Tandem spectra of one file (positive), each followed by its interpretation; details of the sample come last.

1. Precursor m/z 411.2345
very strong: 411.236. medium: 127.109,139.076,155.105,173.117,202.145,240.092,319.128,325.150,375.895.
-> Ion formula C20H36NaO7+; adduct and structure open. This ion alone may not settle the call. RT = 327 s

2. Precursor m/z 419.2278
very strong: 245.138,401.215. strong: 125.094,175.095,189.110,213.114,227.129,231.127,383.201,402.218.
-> Best ion formula, uncertain: C20H35O9+. A better scan would help confirm this. RT = 245 s

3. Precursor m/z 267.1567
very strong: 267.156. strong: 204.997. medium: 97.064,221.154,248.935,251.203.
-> Ion formula C13H24NaO4+; adduct and structure open. This ion alone may not settle the call. RT = 337 s

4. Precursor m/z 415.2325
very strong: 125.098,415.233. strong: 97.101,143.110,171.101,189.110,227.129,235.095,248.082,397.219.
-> Ion formula C21H35O8+; adduct and structure open. A better scan would help confirm this. RT = 257 s

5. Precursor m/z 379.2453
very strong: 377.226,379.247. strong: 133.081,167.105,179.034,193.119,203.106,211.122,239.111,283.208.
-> Best ion formula, uncertain: C20H36NaO5+. This ion alone may not settle the call. Some main peaks are unassigned, so the spectrum may be mixed. RT = 331 s

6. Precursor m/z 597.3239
very strong: 597.325 [C29H50NaO11+ (precursor)]. strong: 409.224,595.346. medium: 95.051,227.131,315.202,351.214,410.218,427.226 [C20H36NaO8+ (loss of C9H14O3)],437.214 [C21H34NaO8+ (loss of C8H16O3)].
-> Ion formula C29H50NaO11+; adduct and structure open. This ion alone may not settle the call. RT = 307 s

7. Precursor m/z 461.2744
very strong: 227.128 [C12H19O4+],245.139 [C12H21O5+],273.169 [C14H25O5+ (loss of C9H16O4)],443.261 [C23H39O8+ (loss of H2O)]. strong: 97.100 [C7H13+],171.101 [C9H15O3+],189.113 [C9H17O4+],217.143 [C11H21O4+],247.138,274.177.
-> Ion C23H41O9+, likely [M+H]+ of C23H40O9; structure open. A better scan would help confirm this. RT = 309 s

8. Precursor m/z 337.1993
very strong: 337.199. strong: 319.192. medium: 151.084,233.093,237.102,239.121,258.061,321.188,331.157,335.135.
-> Best ion formula, uncertain: C15H25N6O3+. A better scan would help confirm this. RT = 237 s

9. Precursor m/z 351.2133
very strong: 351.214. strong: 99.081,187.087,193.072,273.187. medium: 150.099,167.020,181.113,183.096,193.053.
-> Best ion formula, uncertain: C20H31O5+. A better scan would help confirm this. RT = 264 s

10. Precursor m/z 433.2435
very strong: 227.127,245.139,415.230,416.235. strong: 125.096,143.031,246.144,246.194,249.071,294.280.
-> Best ion formula, uncertain: C21H37O9+. RT = 259 s

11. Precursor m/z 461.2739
very strong: 227.129 [C12H19O4+],245.139 [C12H21O5+],443.263 [C23H39O8+ (loss of H2O)]. strong: 171.103 [C9H15O3+],189.112 [C9H17O4+],217.142 [C11H21O4+],246.141,273.168 [C14H25O5+ (loss of C9H16O4)],397.224 [C21H33O7+ (loss of C2H8O2)],444.264.
-> Ion C23H41O9+, likely [M+H]+ of C23H40O9; structure open. RT = 313 s

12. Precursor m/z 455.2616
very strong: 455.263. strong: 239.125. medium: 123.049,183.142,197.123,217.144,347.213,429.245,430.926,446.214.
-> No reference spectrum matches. Formula: undetermined. RT = 302 s

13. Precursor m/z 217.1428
very strong: 217.144 [C11H21O4+ (precursor)]. strong: 97.101 [C7H13+ (loss of C4H8O4)],125.096 [C8H13O+ (loss of C3H8O3)]. medium: 98.112,107.085 [C8H11+ (loss of C3H10O4)],107.101,153.092 [C9H13O2+ (loss of C2H8O2)],189.113 [C9H17O4+ (loss of C2H4)],199.132 [C11H19O3+ (loss of H2O)],201.814.
-> Tentatively azelaic acid monoethyl ester, CCOC(=O)CCCCCCCC(=O)O (C11H20O4, [M+H]+). A better scan would help confirm this. RT = 256 s.
Chance of each structure for C11H20O4 [M+H]+: azelaic acid monoethyl ester, CCOC(=O)CCCCCCCC(=O)O (65%); none of these (35%)

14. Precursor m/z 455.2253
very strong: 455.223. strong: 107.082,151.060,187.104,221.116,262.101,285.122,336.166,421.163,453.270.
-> Best ion formula, uncertain: C21H36NaO9+. This ion alone may not settle the call. RT = 263 s

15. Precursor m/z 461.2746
very strong: 245.137 [C12H21O5+],273.172 [C14H25O5+ (loss of C9H16O4)],443.267 [C23H39O8+ (loss of H2O)]. strong: 109.066 [C7H9O+],171.103 [C9H15O3+],189.113 [C9H17O4+],217.143 [C11H21O4+],227.130 [C12H19O4+],241.143 [C13H21O4+],246.142.
-> Ion C23H41O9+, likely [M+H]+ of C23H40O9; structure open. A better scan would help confirm this. RT = 308 s

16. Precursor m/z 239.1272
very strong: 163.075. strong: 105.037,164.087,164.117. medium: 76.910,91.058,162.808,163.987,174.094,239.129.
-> Ion formula C13H19O4+; adduct and structure open. A better scan would help confirm this. Some main peaks are unassigned, so the spectrum may be mixed. RT = 242 s

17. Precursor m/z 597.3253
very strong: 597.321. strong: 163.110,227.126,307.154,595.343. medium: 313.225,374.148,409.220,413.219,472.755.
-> Ion formula C29H50NaO11+; adduct and structure open. This ion alone may not settle the call. RT = 309 s

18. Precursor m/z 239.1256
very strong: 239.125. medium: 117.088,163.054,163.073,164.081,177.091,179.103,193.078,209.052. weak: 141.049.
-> Best ion formula, uncertain: C13H19O4+. A better scan would help confirm this. RT = 248 s

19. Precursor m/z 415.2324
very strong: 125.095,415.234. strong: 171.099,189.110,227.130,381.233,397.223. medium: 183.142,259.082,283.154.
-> Best ion formula, uncertain: C21H35O8+. May be an in-source fragment. RT = 260 s

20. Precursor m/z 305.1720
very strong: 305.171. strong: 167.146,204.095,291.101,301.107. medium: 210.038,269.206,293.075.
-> Best ion formula, uncertain: C16H26NaO4+. This ion alone may not settle the call. RT = 334 s

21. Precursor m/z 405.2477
very strong: 217.144 [C11H21O4+ (loss of C9H16O4)],245.138 [C12H21O5+ (loss of C8H16O3)],387.237 [C20H35O7+ (loss of H2O)]. strong: 189.114 [C9H17O4+],218.147,227.129 [C12H19O4+ (loss of C8H18O4)],246.139,369.224 [C20H33O6+ (loss of 2 H2O)],388.240. medium: 125.097 [C8H13O+].
-> Best ion formula, uncertain: C20H37O8+. RT = 248 s

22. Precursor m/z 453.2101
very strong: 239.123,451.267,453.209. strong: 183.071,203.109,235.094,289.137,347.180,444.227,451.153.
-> Best ion formula, uncertain: C21H34NaO9+. This ion alone may not settle the call. RT = 248 s

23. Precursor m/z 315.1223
very strong: 149.060 [C9H9O2+ (*CCOC(=O)c1ccccc1)]. strong: 105.034 [C7H5O+ benzoyl],150.062. medium: 106.088,151.069,153.098. weak: 106.036,149.120,220.894,299.144.
-> [M+H]+ of C18H18O5, probably Diethylene glycol dibenzoate, O=C(OCCOCCOC(=O)c1ccccc1)c1ccccc1. A better scan would help confirm this. RT = 326 s.
Chance of each structure for C18H18O5 [M+H]+: Diethylene glycol dibenzoate, O=C(OCCOCCOC(=O)c1ccccc1)c1ccccc1 (83%); none of these (17%)

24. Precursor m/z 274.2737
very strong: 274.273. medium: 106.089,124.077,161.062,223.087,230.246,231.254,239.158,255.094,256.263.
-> Ion formula C16H36NO2+; adduct and structure open. RT = 279 s

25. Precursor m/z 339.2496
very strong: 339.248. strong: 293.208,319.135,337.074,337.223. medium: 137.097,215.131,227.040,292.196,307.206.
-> Best ion formula, uncertain: C18H36NaO4+. This ion alone may not settle the call. RT = 329 s

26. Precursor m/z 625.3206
very strong: 625.323 [C30H50NaO12+ (precursor)]. strong: 189.109,237.111,265.137,287.156,429.224 [C23H34NaO6+ (loss of C7H16O6)],437.212,453.259 [C28H37O5+ (loss of C2H13NaO7)],541.590,622.049.
-> Ion formula C30H50NaO12+; adduct and structure open. This ion alone may not settle the call. RT = 314 s

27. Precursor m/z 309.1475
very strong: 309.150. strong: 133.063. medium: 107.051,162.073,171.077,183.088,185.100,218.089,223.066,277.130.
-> Best ion formula, uncertain: C20H21O3+. A better scan would help confirm this. RT = 288 s

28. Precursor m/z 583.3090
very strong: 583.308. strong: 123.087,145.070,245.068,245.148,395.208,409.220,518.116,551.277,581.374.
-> Best ion formula, uncertain: C28H48NaO11+. This ion alone may not settle the call. RT = 298 s

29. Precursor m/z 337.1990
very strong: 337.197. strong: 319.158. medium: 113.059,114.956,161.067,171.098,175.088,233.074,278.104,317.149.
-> Best ion formula, uncertain: C15H25N6O3+. A better scan would help confirm this. RT = 240 s

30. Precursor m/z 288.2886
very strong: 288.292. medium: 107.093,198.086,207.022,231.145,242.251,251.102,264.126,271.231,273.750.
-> Best ion formula, uncertain: C17H38NO2+. A better scan would help confirm this. RT = 284 s

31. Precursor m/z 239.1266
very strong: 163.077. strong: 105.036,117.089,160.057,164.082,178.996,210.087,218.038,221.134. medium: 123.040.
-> Best ion formula, uncertain: C13H19O4+. A better scan would help confirm this. Some main peaks are unassigned, so the spectrum may be mixed. RT = 246 s

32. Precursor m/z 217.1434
very strong: 217.144 [C11H21O4+ (precursor)]. strong: 97.100 [C7H13+ (loss of C4H8O4)],125.095 [C8H13O+ (loss of C3H8O3)],153.091 [C9H13O2+ (loss of C2H8O2)],171.139 [C10H19O2+ (loss of CH2O2)],195.081. medium: 101.063,161.069,169.132,200.106.
-> Ion C11H21O4+, likely [M+H]+ of C11H20O4; structure open. RT = 258 s.
Chance of each structure for C11H20O4 [M+H]+: azelaic acid monoethyl ester, CCOC(=O)CCCCCCCC(=O)O (14%); Dimethyl azelate, COC(=O)CCCCCCCC(=O)OC (4%); none of these (82%)

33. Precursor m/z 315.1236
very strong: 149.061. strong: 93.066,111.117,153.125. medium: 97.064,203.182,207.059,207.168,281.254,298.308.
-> Best ion formula, uncertain: C18H19O5+. A better scan would help confirm this. Some main peaks are unassigned, so the spectrum may be mixed. RT = 327 s

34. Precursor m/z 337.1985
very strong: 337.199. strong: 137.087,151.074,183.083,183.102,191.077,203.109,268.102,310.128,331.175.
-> Best ion formula, uncertain: C15H25N6O3+. A better scan would help confirm this. RT = 241 s

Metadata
Instrument: maXis
Sample: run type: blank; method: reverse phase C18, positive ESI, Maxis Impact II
Study: Lululemon clothes study
Accession: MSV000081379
